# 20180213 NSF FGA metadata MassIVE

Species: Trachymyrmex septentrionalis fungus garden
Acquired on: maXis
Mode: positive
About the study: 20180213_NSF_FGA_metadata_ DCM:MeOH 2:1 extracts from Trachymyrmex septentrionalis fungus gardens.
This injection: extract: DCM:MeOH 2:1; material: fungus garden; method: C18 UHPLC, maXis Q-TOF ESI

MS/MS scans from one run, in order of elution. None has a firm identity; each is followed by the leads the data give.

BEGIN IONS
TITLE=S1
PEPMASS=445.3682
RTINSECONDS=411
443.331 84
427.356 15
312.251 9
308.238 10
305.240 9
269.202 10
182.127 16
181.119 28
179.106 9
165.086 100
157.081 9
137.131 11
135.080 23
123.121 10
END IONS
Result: Tentative composition C29H49O3+. Some main peaks are unassigned, so the spectrum may be mixed.

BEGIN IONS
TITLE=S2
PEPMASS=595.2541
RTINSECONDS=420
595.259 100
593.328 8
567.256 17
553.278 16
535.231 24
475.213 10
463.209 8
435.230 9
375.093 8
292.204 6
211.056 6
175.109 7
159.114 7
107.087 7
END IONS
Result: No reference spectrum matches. No confident formula. Precursor loses CO to 567.256, C2H4O2 to 535.231, C5H8O4 to 463.209. Fragments with one fitting formula: 107.087 C8H11+.

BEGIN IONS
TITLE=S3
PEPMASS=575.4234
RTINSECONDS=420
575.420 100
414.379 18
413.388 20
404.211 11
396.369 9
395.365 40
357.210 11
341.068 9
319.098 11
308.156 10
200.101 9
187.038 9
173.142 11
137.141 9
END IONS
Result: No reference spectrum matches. No confident formula.

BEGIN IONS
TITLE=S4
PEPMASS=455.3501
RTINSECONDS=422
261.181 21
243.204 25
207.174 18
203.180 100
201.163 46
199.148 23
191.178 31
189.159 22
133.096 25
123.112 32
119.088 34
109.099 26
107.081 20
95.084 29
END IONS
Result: Ion C30H47O3+, likely [M+H]+ of C30H46O3; structure open. Some main peaks are unassigned, so the spectrum may be mixed.

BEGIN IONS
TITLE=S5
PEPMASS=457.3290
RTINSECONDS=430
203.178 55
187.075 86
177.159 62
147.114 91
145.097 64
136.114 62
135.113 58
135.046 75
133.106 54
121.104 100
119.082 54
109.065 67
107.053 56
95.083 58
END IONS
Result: Composition C29H45O4+; not identified further. This scan alone may not settle the call. Some main peaks are unassigned, so the spectrum may be mixed.

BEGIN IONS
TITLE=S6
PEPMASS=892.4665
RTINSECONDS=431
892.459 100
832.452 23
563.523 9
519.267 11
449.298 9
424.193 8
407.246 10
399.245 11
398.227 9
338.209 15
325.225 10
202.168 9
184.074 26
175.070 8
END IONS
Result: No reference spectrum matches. No confident formula.

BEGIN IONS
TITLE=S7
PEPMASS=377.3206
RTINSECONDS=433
377.321 34 C28H41+ precursor
320.207 11
261.222 12
209.131 13 C16H17+
199.100 8
197.134 28 C15H17+
182.010 9
163.147 8 C12H19+
158.101 23
157.100 100 C12H13+
149.135 11
113.961 9
106.966 11
95.083 10
END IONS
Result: Tentative composition C28H41+. This scan alone may not settle the call.

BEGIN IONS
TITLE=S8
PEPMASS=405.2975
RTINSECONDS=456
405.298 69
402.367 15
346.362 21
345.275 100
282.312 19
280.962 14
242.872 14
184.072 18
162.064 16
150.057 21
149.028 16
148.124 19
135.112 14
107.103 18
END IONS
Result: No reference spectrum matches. No confident formula. Precursor loses C2H4O2 to 345.275. Fragments with one fitting formula: 135.112 C5H15N2O2+.

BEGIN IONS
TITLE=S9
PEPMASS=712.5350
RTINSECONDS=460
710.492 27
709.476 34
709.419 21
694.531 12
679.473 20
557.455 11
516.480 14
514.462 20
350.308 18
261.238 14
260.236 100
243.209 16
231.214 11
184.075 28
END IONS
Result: Composition C40H74NO9+; not identified further.

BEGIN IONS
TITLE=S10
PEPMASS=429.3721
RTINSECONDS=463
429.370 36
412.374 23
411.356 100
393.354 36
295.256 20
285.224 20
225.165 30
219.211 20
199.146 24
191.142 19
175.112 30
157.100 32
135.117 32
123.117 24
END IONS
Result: Tentative composition C29H49O2+.

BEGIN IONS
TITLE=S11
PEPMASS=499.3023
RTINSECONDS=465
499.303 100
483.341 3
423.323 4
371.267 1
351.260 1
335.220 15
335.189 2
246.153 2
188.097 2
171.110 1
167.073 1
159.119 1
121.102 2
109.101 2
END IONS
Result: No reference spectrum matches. No confident formula. Fragments with one fitting formula: 121.102 C9H13+, 109.101 C8H13+.

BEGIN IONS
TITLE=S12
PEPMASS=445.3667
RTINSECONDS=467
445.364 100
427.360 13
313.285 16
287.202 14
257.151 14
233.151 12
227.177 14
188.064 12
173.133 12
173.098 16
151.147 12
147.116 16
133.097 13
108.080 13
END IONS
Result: Tentative composition C29H49O3+. This scan alone may not settle the call.

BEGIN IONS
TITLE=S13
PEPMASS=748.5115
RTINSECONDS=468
712.516 18
630.422 23
608.499 19 C33H71NO6P+
591.487 18 C37H68O3P+
590.490 42
589.486 95 C37H65O5+
572.466 22 C36H62NO4+
508.407 24
507.405 100 C31H55O5+
392.184 29
313.269 61
282.279 23 C18H36NO+
241.192 19
149.136 21
END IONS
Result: Tentative composition C39H75NO10P+.

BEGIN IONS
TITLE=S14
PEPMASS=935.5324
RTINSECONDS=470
935.528 100
933.641 15
932.591 18
932.522 19
603.396 13
516.359 14
495.334 14 C28H47O7+
487.379 18 C31H51O4+
454.327 14
424.319 14
360.206 13
331.193 14
119.049 18 C8H7O+
115.078 14
END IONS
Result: Tentative composition C48H80NaO16+. Another ion of the same compound would help confirm this.

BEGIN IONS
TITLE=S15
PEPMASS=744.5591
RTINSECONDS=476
566.461 16 C30H64NO8+
564.501 13 C35H66NO4+
546.485 29 C35H64NO3+
310.272 15 C19H36NO2+
292.264 28 C19H34NO+
275.235 30 C19H31O+
274.249 14
273.263 13
272.256 100 C16H34NO2+
257.227 29 C19H29+
184.077 23 C12H10NO+
173.132 14 C13H17+
163.113 15
137.131 18 C10H17+
END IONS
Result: Tentative composition C41H78NO10+. Class: Sphingolipids.
